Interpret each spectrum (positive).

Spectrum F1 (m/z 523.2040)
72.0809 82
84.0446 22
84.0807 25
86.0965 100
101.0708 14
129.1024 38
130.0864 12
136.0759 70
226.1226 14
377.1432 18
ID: Fragments with one fitting formula: 136.0759 C8H10NO+, 130.0864 C6H12NO2+, 129.1024 C6H13N2O+, 101.0708 C4H9N2O+, 86.0965 C5H12N+, 84.0807 C5H10N+, 84.0446 C4H6NO+, 72.0809 C4H10N+. Ranked ion formulas (unconfirmed): C23H31N4O10+ 0.18. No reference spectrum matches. The spectrum may be mixed. tR 7.1 min. Energy setting: 32.

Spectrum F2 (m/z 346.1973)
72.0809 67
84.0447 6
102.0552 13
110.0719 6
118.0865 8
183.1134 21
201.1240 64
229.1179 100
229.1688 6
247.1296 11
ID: Ion C15H28N3O6+, likely [M+H]+ of C15H27N3O6; structure open. Estimated probability 0.99. tR 7.0 min. Energy setting: 32.
Peak assignments: 72.0809 C4H10N+ | 84.0447 C4H6NO+ | 102.0552 C4H8NO2+ | 110.0719 C5H8N3+ | 118.0865 C5H12NO2+ | 183.1134 C9H15N2O2+ | 201.1240 C9H17N2O3+ | 229.1179 C10H17N2O4+ | 247.1296 C10H19N2O5+ (C5H9NO lost)
Structure candidates for C15H27N3O6 [M+H]+, most likely first: Val-Glu-Val, CC(C)C(N)C(=O)NC(CCC(=O)O)C(=O)NC(C(=O)O)C(C)C 28% | Glu-Val-Val, CC(C)C(NC(=O)C(NC(=O)C(N)CCC(=O)O)C(C)C)C(=O)O 10% | other 62%

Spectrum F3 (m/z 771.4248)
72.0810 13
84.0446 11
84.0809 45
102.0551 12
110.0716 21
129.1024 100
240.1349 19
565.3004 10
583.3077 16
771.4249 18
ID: Fragments with one fitting formula: 129.1024 C6H13N2O+, 110.0716 C5H8N3+, 102.0551 C4H8NO2+, 84.0809 C5H10N+, 84.0446 C4H6NO+, 72.0810 C4H10N+. No formula scored well. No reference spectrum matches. The spectrum may be mixed. tR 7.0 min. Energy setting: 32.

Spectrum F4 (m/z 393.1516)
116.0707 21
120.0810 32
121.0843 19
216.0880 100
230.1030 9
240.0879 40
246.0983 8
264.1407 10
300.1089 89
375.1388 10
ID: Tentatively COC(=O)NC(C(=O)OC)C(O)Cc1c(C)nc2n(C)c3nc[nH]c3c(=O)n12 (C16H20N6O6, [M+H]+). Likely class: Carboxylic acids and derivatives. Estimated probability 0.63. tR 7.2 min. Energy setting: 32.
Peak assignments: 116.0707 C5H10NO2+ | 120.0810 C8H10N+ | 216.0880 C10H10N5O+ | 240.0879 C12H10N5O+ | 300.1089 C14H14N5O3+ (C2H7NO3 lost)
Structure candidates for C16H20N6O6 [M+H]+, most likely first: COC(=O)NC(C(=O)OC)C(O)Cc1c(C)nc2n(C)c3nc[nH]c3c(=O)n12 63% | COC(=O)NC(CC(O)c1c(C)nc2n(C)c3nc[nH]c3c(=O)n12)C(=O)OC (in silico) 3% | other 34%

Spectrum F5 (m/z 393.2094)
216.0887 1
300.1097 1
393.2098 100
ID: Composition C16H34NaO9+; not identified further. This ion alone may not settle the call. tR 7.0 min. Energy setting: 32.

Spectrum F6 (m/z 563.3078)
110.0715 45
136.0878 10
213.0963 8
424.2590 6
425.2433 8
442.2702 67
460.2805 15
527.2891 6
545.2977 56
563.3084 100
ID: Ion formula probably C28H43N4O8+. Estimated probability 0.59. tR 7.1 min. Energy setting: 32.
Peak assignments: 110.0715 C5H8N3+ | 136.0878 C7H10N3+ | 213.0963 C7H17O7+ | 424.2590 C25H34N3O3+ | 425.2433 C25H33N2O4+ | 442.2702 C25H36N3O4+ | 460.2805 C25H38N3O5+ | 545.2977 C28H41N4O7+ (H2O lost) | 563.3084 C28H43N4O8+ (precursor)

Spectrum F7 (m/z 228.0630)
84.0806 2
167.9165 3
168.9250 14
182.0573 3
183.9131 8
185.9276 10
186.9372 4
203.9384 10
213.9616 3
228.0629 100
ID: Composition C11H11NNaO3+; not identified further. This ion alone may not settle the call. tR 7.2 min. Energy setting: 32.

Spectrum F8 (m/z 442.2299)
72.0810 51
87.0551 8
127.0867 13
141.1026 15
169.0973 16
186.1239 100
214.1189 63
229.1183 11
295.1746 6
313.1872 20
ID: Ion formula probably C19H32N5O7+. Estimated probability 0.78. tR 7.0 min. Energy setting: 32.
Peak assignments: 72.0810 C4H10N+ | 87.0551 C3H7N2O+ | 127.0867 C6H11N2O+ | 141.1026 C7H13N2O+ | 169.0973 C8H13N2O2+ | 186.1239 C8H16N3O2+ | 214.1189 C9H16N3O3+ | 229.1183 C10H17N2O4+ | 295.1746 C13H27O7+ | 313.1872 C14H25N4O4+

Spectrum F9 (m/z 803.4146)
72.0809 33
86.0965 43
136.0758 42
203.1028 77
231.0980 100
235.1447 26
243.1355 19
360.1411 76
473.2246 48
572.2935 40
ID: Fragments with one fitting formula: 136.0758 C8H10NO+, 86.0965 C5H12N+, 72.0809 C4H10N+. No formula scored well. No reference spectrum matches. tR 7.0 min. Energy setting: 32.

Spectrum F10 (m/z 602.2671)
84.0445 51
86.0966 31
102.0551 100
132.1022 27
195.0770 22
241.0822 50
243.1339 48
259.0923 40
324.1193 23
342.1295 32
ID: Fragments with one fitting formula: 132.1022 C6H14NO2+, 102.0551 C4H8NO2+, 86.0966 C5H12N+, 84.0445 C4H6NO+. No formula scored well. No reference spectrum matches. tR 7.1 min. Energy setting: 32.

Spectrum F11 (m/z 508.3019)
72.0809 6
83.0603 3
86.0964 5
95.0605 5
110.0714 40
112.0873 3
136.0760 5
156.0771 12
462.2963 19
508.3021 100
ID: Ion formula probably C26H42N3O7+. Estimated probability 0.75. The spectrum may be mixed. tR 7.0 min. Energy setting: 32.
Peak assignments: 72.0809 C4H10N+ | 83.0603 C4H7N2+ | 86.0964 C5H12N+ | 95.0605 C5H7N2+ | 110.0714 C5H8N3+ | 112.0873 C5H10N3+ | 136.0760 C8H10NO+ | 156.0771 C6H10N3O2+ | 462.2963 C25H40N3O5+ (CH2O2 lost) | 508.3021 C26H42N3O7+ (precursor)

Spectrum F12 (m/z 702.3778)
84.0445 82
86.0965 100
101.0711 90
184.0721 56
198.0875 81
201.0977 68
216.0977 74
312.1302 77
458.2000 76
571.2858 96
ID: Fragments with one fitting formula: 101.0711 C4H9N2O+, 86.0965 C5H12N+, 84.0445 C4H6NO+. Ranked ion formulas (unconfirmed): C28H56N5O15+ 0.20. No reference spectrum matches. tR 7.2 min. Energy setting: 32.

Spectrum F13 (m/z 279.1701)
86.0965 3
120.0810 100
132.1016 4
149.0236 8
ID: Tentatively H-Phe-Leu-OH, CC(C)CC(NC(=O)C(N)Cc1ccccc1)C(=O)O or a related isomer (C15H22N2O3, [M+H]+). Likely class: Carboxylic acids and derivatives. Estimated probability 0.54. tR 7.1 min. Energy setting: 32.
Peak assignments: 120.0810 C8H10N+ | 149.0236 C8H5O3+

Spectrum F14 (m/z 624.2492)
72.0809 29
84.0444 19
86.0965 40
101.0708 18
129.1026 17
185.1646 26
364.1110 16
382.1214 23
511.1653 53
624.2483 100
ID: Fragments with one fitting formula: 129.1026 C6H13N2O+, 101.0708 C4H9N2O+, 86.0965 C5H12N+, 84.0444 C4H6NO+, 72.0809 C4H10N+. No formula scored well. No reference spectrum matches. tR 7.1 min. Energy setting: 32.

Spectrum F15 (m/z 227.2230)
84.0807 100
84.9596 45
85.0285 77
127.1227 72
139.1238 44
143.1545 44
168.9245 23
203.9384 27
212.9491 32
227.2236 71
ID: Ion formula probably C12H27N4+. Estimated probability 0.66. The spectrum may be mixed. tR 7.3 min. Energy setting: 32.
Peak assignments: 84.0807 C5H10N+ | 127.1227 C7H15N2+ | 139.1238 C8H15N2+ (C4H12N2 lost) | 143.1545 C8H19N2+ (C4H8N2 lost) | 227.2236 C12H27N4+ (precursor)
Structure candidates for C12H26N4 [M+H]+, most likely first: 1,5,9,13-tetrazacyclohexadec-13-ene, C1=NCCCNCCCNCCCNCC1 24% | 1,5,8,12-tetrazabicyclo[10.2.2]hexadecane, C1CNCCNCCCN2CCN(C1)CC2 10% | 1,4,8,11-tetrazabicyclo[6.6.2]hexadecane, C1CNCCN2CCCNCCN(C1)CC2 6% | other 60%

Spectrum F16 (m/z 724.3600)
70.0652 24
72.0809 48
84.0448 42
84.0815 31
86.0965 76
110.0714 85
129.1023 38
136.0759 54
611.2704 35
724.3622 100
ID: Ion C29H51N9NaO11+, likely [M+Na]+ of C29H51N9O11; structure open. This ion alone may not settle the call. Estimated probability 0.88. tR 7.2 min. Energy setting: 32.
Peak assignments: 70.0652 C4H8N+ | 72.0809 C4H10N+ | 84.0448 C4H6NO+ | 84.0815 C5H10N+ | 86.0965 C5H12N+ | 110.0714 C5H8N3+ | 129.1023 C6H13N2O+ | 136.0759 C8H10NO+ | 724.3622 C29H51N9NaO11+ (precursor)

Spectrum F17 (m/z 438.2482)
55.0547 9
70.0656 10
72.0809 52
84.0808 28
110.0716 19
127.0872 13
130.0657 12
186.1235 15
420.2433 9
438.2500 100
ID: Composition C23H36NO7+; not identified further. This scan alone may not settle the call. Estimated probability 0.96. The spectrum may be mixed. tR 7.2 min. Energy setting: 32.
Peak assignments: 55.0547 C4H7+ | 70.0656 C4H8N+ | 72.0809 C4H10N+ | 84.0808 C5H10N+ | 130.0657 C9H8N+ | 438.2500 C23H36NO7+ (precursor)

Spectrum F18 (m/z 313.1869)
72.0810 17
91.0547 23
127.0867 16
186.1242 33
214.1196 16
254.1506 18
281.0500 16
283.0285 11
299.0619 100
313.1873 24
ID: Fragments with one fitting formula: 127.0867 C6H11N2O+, 91.0547 C7H7+, 72.0810 C4H10N+. No formula scored well. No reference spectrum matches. The spectrum may be mixed. tR 7.0 min. Energy setting: 32.

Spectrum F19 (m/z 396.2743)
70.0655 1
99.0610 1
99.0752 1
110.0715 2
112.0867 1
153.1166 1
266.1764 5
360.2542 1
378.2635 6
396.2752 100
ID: Composition C22H38NO5+; not identified further. tR 7.1 min. Energy setting: 32.

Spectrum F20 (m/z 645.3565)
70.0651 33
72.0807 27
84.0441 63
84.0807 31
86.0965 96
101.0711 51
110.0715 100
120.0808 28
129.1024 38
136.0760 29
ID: Fragments with one fitting formula: 136.0760 C8H10NO+, 129.1024 C6H13N2O+, 120.0808 C8H10N+, 110.0715 C5H8N3+, 101.0711 C4H9N2O+, 86.0965 C5H12N+, 84.0807 C5H10N+, 84.0441 C4H6NO+, 72.0807 C4H10N+, 70.0651 C4H8N+. No formula scored well. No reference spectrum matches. The spectrum may be mixed. tR 7.2 min. Energy setting: 32.

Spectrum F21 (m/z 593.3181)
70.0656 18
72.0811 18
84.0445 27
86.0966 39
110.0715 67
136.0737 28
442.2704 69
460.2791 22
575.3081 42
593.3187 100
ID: Losses from the precursor: H2O to 575.3081. Fragments with one fitting formula: 110.0715 C5H8N3+, 86.0966 C5H12N+, 84.0445 C4H6NO+, 72.0811 C4H10N+, 70.0656 C4H8N+. Ranked ion formulas (unconfirmed): C29H45N4O9+ 0.46; C21H49N6O11S+ 0.17. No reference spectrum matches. tR 7.2 min. Energy setting: 32.

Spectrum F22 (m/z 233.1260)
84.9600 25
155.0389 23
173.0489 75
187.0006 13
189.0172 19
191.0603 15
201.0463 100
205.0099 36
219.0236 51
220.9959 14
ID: Composition C11H18N2NaO2+; not identified further. This ion alone may not settle the call. Some main peaks are unassigned, so the spectrum may be mixed. tR 7.2 min. Energy setting: 32.

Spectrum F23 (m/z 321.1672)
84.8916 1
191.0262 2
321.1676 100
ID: Ion formula probably C16H26NaO5+. This ion alone may not settle the call. tR 7.0 min. Energy setting: 32.

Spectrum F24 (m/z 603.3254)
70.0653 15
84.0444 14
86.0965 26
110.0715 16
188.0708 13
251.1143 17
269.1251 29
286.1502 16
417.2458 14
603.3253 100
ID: Fragments with one fitting formula: 110.0715 C5H8N3+, 86.0965 C5H12N+, 84.0444 C4H6NO+, 70.0653 C4H8N+. Ranked ion formulas (unconfirmed): C27H47N4O11+ 0.10. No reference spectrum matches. tR 7.2 min. Energy setting: 32.

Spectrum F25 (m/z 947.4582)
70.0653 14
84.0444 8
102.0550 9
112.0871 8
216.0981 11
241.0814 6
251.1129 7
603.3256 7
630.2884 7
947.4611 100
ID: Fragments with one fitting formula: 112.0871 C5H10N3+, 102.0550 C4H8NO2+, 84.0444 C4H6NO+, 70.0653 C4H8N+. No formula scored well. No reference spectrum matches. tR 7.1 min. Energy setting: 32.

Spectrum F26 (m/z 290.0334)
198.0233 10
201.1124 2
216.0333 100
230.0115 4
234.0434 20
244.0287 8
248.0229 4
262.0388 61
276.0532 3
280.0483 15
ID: Probably not a sample metabolite as such: calcium adduct ion, CaC12H12NO5+. Estimated probability 0.55. tR 7.2 min. Energy setting: 32.

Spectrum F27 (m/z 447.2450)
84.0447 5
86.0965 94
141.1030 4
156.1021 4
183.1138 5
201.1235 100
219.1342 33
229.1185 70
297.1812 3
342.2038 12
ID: Tentatively Asp-Leu-Leu-Ser, CC(C)CC(NC(=O)C(N)CC(=O)O)C(=O)NC(CC(C)C)C(=O)NC(CO)C(=O)O or a related isomer (C19H34N4O8, [M+H]+). Likely class: Polypeptides. Estimated probability 0.52. tR 7.0 min. Energy setting: 32.
Peak assignments: 84.0447 C4H6NO+ | 86.0965 C5H12N+ | 141.1030 C7H13N2O+ | 156.1021 C8H14NO2+ | 183.1138 C9H15N2O2+ | 201.1235 C9H17N2O3+ | 219.1342 C9H19N2O4+ | 229.1185 C10H17N2O4+

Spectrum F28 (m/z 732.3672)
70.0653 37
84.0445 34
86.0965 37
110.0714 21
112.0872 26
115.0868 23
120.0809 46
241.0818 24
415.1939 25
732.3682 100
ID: Fragments with one fitting formula: 120.0809 C8H10N+, 115.0868 C5H11N2O+, 112.0872 C5H10N3+, 110.0714 C5H8N3+, 86.0965 C5H12N+, 84.0445 C4H6NO+, 70.0653 C4H8N+. No formula scored well. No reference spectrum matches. tR 7.1 min. Energy setting: 32.

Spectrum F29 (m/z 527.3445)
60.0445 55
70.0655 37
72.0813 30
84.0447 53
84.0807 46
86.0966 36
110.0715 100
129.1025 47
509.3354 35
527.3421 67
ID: Ion formula probably C26H47N4O7+. Estimated probability 0.56. tR 7.0 min. Energy setting: 32.
Peak assignments: 60.0445 C2H6NO+ | 70.0655 C4H8N+ | 72.0813 C4H10N+ | 84.0447 C4H6NO+ | 84.0807 C5H10N+ | 86.0966 C5H12N+ | 110.0715 C5H8N3+ | 129.1025 C6H13N2O+ | 509.3354 C26H45N4O6+ (H2O lost) | 527.3421 C26H47N4O7+ (precursor)

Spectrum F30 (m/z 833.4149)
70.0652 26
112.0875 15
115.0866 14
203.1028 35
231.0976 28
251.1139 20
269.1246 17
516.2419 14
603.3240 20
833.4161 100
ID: Ion C37H57N10O12+, likely [M+H]+ of C37H56N10O12; structure open. Estimated probability 0.81. tR 7.1 min. Energy setting: 32.
Peak assignments: 70.0652 C4H8N+ | 112.0875 C5H10N3+ | 115.0866 C5H11N2O+ | 203.1028 C8H15N2O4+ | 231.0976 C9H15N2O5+ | 251.1139 C11H15N4O3+ | 269.1246 C11H17N4O4+ | 516.2419 C20H34N7O9+ | 833.4161 C37H57N10O12+ (precursor)

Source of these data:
Source: Homo sapiens
MS platform: Thermo Q Exactive HF-X Orbitrap
Run details: clinical group: low semen quality; material: seminal plasma; birth outcome: Live birth; seminal quality: LSQ; chromatography: Reversed phase; Acquity UPLC HSS T3 C18 (100 x 2.1mm, 1.8um)
Study: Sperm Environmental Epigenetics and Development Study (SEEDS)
